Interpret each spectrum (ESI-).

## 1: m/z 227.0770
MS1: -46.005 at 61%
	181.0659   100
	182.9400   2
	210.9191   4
Tentative composition C7H15O8-. Some main peaks are unassigned, so the spectrum may be mixed. tR 29.4 min. CE 35.

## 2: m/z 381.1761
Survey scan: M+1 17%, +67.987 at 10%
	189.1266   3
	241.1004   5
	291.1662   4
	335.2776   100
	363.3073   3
Tentative composition C16H29O10-. Another ion of the same compound would help confirm this. Some main peaks are unassigned, so the spectrum may be mixed. tR 29.5 min. CE 35.

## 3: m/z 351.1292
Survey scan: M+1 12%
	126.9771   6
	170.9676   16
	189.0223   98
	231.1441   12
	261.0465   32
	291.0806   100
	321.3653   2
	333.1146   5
Tentative composition C14H23O10-. A better scan would help confirm this. Some main peaks are unassigned, so the spectrum may be mixed. tR 29.4 min. CE 35.

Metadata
Listed for the study as a whole: Petroselinum crispum, blank sample
Mass spectrometer: LTQ-FT (Thermo Fisher Scientific)
Sample metadata: treatment: cultivation shelf grown; cultivar: Paramount; tissue: root; organism: Petroselinum crispum
Title: LC-MS analysis of parsley
